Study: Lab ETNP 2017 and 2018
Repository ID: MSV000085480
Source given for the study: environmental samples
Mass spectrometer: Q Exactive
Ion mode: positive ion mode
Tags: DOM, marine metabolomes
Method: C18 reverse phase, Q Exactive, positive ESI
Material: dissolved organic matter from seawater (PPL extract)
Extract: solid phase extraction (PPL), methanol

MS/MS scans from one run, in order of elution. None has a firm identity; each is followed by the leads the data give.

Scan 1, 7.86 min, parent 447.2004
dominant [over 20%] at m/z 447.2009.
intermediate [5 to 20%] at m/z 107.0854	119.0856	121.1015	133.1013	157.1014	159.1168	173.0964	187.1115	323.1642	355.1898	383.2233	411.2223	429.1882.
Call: The ion is C24H31O8+. This scan alone may not settle the call.
Fragment ions: 447.2009 C24H31O8+ precursor; 355.1898 C22H27O4+; 323.1642 C21H23O3+; 187.1115 C13H15O+; 173.0964 C12H13O+; 159.1168 C12H15+; 157.1014 C12H13+; 133.1013 C10H13+; 121.1015 C9H13+; 119.0856 C9H11+; 107.0854 C8H11+

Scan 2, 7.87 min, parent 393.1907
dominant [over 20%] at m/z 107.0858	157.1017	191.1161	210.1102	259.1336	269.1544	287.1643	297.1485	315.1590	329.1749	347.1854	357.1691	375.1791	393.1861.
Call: C21H29O7+; most likely C21H28O7 as [M+H]+. No structure assigned.
Fragment ions: 357.1691 C21H25O5+; 347.1854 C20H27O5+; 329.1749 C20H25O4+; 315.1590 C19H23O4+; 297.1485 C19H21O3+; 287.1643 C18H23O3+; 269.1544 C18H21O2+; 259.1336 C16H19O3+; 157.1017 C12H13+; 107.0858 C8H11+

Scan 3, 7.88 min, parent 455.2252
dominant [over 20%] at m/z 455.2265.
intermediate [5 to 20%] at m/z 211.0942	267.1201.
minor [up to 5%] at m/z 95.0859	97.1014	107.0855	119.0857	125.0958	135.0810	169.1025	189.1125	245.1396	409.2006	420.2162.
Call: Ion formula probably C21H36NaO9+.
Fragment ions: 455.2265 C21H36NaO9+ precursor; 267.1201 C12H20NaO5+; 211.0942 C9H16NaO4+; 189.1125 C9H17O4+; 135.0810 C9H11O+; 125.0958 C8H13O+; 119.0857 C9H11+; 107.0855 C8H11+; 97.1014 C7H13+; 95.0859 C7H11+
